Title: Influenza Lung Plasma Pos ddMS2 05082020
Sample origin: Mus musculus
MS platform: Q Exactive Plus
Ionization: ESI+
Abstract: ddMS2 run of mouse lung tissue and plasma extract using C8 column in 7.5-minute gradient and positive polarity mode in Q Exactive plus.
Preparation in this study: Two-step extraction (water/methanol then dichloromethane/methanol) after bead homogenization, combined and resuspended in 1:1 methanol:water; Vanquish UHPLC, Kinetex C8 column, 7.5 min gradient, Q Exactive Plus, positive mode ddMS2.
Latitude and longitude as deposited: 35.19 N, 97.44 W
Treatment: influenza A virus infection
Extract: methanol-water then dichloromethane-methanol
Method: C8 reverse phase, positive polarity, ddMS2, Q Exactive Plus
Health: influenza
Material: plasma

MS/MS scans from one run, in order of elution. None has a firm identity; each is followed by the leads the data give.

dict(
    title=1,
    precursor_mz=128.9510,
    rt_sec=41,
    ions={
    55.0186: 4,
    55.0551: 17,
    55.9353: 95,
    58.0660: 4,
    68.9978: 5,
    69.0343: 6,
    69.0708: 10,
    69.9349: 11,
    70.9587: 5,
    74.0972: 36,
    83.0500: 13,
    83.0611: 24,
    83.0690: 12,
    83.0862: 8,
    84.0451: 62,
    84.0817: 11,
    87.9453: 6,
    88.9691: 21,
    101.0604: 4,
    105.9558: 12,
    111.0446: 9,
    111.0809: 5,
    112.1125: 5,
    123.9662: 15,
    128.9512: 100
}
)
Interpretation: No formula scored well. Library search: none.

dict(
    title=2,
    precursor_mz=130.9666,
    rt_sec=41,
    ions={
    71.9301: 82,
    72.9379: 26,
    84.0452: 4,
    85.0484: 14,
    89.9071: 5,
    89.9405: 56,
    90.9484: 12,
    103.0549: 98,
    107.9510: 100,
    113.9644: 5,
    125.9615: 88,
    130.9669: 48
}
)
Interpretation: Likely inorganic or metal-containing ion.

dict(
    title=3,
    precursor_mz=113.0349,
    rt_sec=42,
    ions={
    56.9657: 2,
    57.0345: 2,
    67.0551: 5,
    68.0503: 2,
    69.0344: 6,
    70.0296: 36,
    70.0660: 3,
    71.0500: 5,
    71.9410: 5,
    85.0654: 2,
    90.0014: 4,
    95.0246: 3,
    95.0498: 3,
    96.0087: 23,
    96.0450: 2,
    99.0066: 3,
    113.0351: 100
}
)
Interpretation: Precursor loses NH3 to 96.0087, HNCO to 70.0296. Assigned ions: 96.0087 C4H2NO2+, 70.0296 C3H4NO+. [M+H]+ of C4H4N2O2, probably Uracil, O=c1cc[nH]c(=O)[nH]1.
Candidates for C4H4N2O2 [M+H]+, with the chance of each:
- 0.80 Uracil, O=c1cc[nH]c(=O)[nH]1
- 0.20 none of these

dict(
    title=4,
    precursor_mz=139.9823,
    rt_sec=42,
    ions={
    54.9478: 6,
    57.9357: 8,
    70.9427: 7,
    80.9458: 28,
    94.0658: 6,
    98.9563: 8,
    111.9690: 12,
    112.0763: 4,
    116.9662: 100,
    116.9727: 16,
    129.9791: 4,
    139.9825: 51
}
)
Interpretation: Likely inorganic or metal-containing ion.

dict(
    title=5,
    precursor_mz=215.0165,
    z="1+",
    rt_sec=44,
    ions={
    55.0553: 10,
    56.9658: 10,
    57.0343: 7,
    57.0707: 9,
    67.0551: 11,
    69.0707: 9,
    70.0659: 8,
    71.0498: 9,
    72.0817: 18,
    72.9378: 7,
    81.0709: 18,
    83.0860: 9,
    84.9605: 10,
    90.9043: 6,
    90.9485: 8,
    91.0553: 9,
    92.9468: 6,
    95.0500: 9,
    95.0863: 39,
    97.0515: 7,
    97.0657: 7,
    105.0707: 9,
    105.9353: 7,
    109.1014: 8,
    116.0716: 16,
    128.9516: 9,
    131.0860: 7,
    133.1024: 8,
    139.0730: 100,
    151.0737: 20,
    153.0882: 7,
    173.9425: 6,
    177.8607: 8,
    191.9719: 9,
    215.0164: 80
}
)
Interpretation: Ion formula probably C6H8NaO7+. This ion alone may not settle the call. Some main peaks are unassigned, so the spectrum may be mixed.

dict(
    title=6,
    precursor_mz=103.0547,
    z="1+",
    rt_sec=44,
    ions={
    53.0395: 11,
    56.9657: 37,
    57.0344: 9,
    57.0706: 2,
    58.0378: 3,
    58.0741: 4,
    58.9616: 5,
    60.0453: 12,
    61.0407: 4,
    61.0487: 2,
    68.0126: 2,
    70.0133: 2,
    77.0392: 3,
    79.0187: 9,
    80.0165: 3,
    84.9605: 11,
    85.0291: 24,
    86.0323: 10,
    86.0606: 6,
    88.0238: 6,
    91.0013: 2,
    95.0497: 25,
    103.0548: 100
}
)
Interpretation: Composition C8H7+; not identified further. This scan alone may not settle the call.

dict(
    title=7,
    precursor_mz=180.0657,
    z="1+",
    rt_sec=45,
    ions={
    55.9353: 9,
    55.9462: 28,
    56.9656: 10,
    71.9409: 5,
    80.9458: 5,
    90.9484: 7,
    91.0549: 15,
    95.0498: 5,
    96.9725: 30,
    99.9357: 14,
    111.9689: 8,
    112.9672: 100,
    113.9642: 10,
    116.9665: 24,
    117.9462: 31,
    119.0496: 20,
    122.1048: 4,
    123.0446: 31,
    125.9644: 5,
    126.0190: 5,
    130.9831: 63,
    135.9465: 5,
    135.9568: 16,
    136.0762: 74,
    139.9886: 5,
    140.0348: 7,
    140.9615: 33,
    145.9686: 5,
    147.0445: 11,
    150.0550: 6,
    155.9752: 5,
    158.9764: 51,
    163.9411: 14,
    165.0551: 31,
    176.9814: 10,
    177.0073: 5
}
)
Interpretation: Precursor loses CO2 to 136.0762. Composition C9H10NO3+; not identified further. This scan alone may not settle the call. Some main peaks are unassigned, so the spectrum may be mixed.

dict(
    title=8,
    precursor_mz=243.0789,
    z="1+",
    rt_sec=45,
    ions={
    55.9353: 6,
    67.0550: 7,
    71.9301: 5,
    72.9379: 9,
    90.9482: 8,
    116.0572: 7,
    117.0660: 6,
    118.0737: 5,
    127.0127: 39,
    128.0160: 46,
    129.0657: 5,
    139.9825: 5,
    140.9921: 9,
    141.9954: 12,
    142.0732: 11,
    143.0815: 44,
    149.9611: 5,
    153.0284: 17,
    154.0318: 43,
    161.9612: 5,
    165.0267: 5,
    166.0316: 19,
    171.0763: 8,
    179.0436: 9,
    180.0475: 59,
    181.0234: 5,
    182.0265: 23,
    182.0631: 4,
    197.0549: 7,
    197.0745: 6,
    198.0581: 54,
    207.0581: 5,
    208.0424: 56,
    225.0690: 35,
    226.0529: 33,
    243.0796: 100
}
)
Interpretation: Probably not a sample metabolite as such: iron adduct ion, FeC9H19N2O2+.

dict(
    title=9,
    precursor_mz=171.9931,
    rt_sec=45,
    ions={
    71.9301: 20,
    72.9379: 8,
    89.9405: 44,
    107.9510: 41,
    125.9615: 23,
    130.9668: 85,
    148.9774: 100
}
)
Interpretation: Likely inorganic or metal-containing ion.

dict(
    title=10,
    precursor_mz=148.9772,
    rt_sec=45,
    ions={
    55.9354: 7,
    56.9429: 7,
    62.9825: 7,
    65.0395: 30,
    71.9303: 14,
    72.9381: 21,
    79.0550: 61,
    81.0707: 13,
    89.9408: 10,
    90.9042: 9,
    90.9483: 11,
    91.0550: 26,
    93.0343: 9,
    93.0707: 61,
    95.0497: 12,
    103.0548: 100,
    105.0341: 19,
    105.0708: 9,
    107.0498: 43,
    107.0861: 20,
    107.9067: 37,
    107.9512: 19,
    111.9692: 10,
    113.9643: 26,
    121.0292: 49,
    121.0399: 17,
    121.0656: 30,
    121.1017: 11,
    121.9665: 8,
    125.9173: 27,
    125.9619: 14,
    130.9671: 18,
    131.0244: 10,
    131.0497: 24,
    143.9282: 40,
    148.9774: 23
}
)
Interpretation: Precursor loses H2O to 130.9671. No formula scored well. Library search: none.

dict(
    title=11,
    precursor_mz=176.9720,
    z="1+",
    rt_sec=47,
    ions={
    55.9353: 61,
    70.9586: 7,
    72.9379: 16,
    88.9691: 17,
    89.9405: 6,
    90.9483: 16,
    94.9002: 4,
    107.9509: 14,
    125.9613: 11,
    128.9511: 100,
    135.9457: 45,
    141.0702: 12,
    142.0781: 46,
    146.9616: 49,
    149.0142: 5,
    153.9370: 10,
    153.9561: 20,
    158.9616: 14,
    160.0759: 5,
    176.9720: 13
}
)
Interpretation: Likely inorganic or metal-containing ion.

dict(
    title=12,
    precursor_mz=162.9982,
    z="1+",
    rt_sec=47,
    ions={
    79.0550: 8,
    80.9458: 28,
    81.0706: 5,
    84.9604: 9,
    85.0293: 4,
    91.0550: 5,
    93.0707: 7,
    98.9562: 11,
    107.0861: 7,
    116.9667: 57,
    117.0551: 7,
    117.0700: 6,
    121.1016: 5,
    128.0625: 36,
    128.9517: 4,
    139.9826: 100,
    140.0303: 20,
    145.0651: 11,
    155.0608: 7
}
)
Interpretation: Likely inorganic or metal-containing ion. This scan alone may not settle the call.

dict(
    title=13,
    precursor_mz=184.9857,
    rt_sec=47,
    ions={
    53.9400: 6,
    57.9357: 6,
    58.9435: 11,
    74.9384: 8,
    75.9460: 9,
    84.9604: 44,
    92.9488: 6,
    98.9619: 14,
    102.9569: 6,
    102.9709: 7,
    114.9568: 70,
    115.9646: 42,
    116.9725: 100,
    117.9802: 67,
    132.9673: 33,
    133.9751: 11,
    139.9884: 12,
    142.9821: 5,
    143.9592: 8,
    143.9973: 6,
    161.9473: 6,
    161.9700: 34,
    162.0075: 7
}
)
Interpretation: Likely inorganic or metal-containing ion.

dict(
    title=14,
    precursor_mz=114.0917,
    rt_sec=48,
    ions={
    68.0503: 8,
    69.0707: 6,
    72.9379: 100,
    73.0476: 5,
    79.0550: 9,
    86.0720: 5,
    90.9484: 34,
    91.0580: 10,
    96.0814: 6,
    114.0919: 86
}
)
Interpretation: Fragment formulas: 79.0550 C6H7+, 69.0707 C5H9+, 68.0503 C4H6N+. Composition C6H12NO+; not identified further.

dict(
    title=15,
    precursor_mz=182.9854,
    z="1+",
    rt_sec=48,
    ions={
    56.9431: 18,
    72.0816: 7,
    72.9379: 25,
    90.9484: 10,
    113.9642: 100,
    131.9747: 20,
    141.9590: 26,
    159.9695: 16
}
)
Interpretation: Likely inorganic or metal-containing ion.

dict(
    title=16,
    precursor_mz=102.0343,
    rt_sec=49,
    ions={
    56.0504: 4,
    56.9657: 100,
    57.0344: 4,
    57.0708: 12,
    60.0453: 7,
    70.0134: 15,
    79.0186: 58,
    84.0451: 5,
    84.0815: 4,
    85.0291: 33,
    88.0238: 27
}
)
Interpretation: No formula scored well. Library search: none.
